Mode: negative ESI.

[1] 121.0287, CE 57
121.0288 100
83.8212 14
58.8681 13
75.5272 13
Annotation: Ion formula probably C7H5O2-. Possibly formed in the source. Eluted at 220 s.

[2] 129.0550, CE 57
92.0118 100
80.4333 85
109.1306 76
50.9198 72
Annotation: Ion formula probably C6H9O3-. Much of the strong signal is not assigned to this ion. The spectrum may be mixed. Eluted at 220 s.

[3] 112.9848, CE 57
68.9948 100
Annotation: [M-H]- of C2HF3O2, probably Trifluoroacetic acid, O=C(O)C(F)(F)F. Class: Carboxylic acids and derivatives. This scan alone may not settle the call. (p = 0.77). Eluted at 220 s.
Chance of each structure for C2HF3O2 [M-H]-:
0.77 Trifluoroacetic acid, O=C(O)C(F)(F)F
0.23 not listed
Peaks:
68.9948 CF3- (loss of CO2)

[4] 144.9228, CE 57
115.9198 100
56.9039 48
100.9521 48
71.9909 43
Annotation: Likely inorganic or metal-containing ion. (p = 0.65). Eluted at 221 s.

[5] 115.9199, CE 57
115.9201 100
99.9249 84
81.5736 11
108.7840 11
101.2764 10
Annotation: Likely inorganic or metal-containing ion. This scan alone may not settle the call. (p = 0.78) The spectrum may be mixed. Eluted at 221 s.

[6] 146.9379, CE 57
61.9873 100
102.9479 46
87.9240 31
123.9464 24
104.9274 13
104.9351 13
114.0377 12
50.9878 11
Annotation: Likely inorganic or metal-containing ion. (p = 0.80) The spectrum may be mixed. Eluted at 221 s.

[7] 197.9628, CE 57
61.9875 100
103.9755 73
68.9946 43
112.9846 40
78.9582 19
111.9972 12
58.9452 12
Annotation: Likely salt cluster ion: C2NO5F3Na-. (p = 0.97). Eluted at 221 s.

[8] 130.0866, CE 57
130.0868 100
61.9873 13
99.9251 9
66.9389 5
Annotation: Ion formula probably C6H12NO2-. Eluted at 223 s.

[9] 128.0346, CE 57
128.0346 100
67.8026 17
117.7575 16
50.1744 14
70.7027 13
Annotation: Ion formula probably C5H6NO3-. This scan alone may not settle the call. Eluted at 223 s.

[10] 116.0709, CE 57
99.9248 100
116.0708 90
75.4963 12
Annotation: Ion formula C5H10NO2-; adduct and structure open. This scan alone may not settle the call. Eluted at 224 s.

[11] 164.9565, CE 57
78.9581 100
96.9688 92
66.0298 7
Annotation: Ion formula probably C2H3ClNaO5-. This ion alone may not settle the call. (p = 0.68). Eluted at 224 s.
Peaks:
78.9581 CClO2- (loss of CH3NaO3)
96.9688 CH2ClO3- (loss of CHNaO2)

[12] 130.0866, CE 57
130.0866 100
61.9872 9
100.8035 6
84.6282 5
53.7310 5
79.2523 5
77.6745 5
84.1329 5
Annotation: Ion formula probably C6H12NO2-. This scan alone may not settle the call. Eluted at 227 s.

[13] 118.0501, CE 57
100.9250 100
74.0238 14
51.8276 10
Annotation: Ion formula C4H8NO3-; adduct and structure open. This scan alone may not settle the call. The spectrum may be mixed. Eluted at 227 s.

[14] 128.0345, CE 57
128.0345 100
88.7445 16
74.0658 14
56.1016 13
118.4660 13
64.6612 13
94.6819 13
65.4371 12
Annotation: Ion formula probably C5H6NO3-. This scan alone may not settle the call. Eluted at 228 s.

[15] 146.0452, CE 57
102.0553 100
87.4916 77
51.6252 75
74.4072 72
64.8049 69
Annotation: Ion formula C5H8NO4-; adduct and structure open. This scan alone may not settle the call. Much of the strong signal is not assigned to this ion. Eluted at 228 s.

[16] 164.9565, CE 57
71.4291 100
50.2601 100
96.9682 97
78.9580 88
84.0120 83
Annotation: Ion formula probably C2H3ClNaO5-. This ion alone may not settle the call. Much of the strong signal is not assigned to this ion. Eluted at 228 s.

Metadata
MS platform: Thermo Q Exactive HF hybrid Orbitrap
Study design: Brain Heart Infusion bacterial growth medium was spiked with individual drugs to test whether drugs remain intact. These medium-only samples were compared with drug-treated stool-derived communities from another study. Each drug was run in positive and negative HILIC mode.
This injection: dose: 20 µM; medium: Brain Heart Infusion; treatment: Mirtazapine; run type: medium control; material: bacterial growth medium
Dataset: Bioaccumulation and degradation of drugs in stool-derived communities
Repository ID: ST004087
